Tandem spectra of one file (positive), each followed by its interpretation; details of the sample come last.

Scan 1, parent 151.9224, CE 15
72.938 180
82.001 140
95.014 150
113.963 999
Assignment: Reads as inorganic or metal-containing ion. This scan alone may not settle the call. Estimated probability 0.78. Retention time: 861 s.

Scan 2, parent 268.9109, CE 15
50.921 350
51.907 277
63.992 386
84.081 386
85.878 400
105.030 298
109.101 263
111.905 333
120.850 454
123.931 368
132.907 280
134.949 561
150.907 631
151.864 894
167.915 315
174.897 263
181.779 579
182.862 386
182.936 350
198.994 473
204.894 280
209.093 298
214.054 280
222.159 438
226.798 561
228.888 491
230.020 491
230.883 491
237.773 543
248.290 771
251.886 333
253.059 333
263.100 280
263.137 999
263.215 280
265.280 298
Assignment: Precursor loses NH3 to 251.886, CH2O2 + H2O to 204.894. No confident formula. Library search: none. Retention time: 883 s.

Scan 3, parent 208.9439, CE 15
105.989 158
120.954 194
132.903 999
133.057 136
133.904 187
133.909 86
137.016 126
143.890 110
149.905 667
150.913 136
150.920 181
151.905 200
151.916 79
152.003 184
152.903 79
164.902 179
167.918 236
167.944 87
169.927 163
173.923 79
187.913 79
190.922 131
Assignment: Reads as inorganic or metal-containing ion. This scan alone may not settle the call. Estimated probability 0.78. Retention time: 898 s.

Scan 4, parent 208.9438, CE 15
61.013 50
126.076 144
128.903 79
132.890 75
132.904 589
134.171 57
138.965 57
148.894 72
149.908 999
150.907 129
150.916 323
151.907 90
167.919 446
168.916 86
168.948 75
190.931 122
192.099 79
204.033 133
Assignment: Reads as inorganic or metal-containing ion. Estimated probability 0.80. Retention time: 873 s.

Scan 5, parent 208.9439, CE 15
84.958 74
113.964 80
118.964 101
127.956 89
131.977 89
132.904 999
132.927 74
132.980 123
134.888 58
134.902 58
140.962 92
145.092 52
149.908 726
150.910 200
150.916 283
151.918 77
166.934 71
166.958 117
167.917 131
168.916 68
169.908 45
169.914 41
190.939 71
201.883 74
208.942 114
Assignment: Reads as inorganic or metal-containing ion. Estimated probability 0.80. Retention time: 850 s.

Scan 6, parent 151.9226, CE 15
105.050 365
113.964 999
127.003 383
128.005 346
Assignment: Reads as inorganic or metal-containing ion. This scan alone may not settle the call. Estimated probability 0.78. Retention time: 892 s.

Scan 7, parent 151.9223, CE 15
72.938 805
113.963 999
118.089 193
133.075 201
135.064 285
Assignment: Reads as inorganic or metal-containing ion. This scan alone may not settle the call. Estimated probability 0.78. Retention time: 854 s.

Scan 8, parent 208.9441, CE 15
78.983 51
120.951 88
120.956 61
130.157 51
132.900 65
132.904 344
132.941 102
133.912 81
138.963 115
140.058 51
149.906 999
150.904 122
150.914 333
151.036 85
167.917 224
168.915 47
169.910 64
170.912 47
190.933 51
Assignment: Reads as inorganic or metal-containing ion. Estimated probability 0.80. Retention time: 881 s.

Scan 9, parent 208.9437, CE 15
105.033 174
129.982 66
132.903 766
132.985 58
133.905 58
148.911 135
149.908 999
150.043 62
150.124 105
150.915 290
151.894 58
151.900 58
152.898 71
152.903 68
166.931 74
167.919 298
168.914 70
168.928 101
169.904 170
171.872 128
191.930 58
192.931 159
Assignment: Reads as inorganic or metal-containing ion. Estimated probability 0.80. Retention time: 858 s.

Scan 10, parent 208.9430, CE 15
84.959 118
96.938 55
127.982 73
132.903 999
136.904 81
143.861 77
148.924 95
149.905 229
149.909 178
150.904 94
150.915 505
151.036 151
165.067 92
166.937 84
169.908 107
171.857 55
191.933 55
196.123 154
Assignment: Reads as inorganic or metal-containing ion. This scan alone may not settle the call. Estimated probability 0.78. Retention time: 834 s.

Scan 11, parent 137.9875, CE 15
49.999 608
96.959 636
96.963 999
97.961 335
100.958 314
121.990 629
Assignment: Reads as inorganic or metal-containing ion. This scan alone may not settle the call. Estimated probability 0.78. Retention time: 841 s.

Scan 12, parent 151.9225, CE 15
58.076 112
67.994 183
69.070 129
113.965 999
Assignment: Reads as inorganic or metal-containing ion. This scan alone may not settle the call. Estimated probability 0.76. Retention time: 884 s.

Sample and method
Mass spectrometer: Waters SYNAPT G2-S
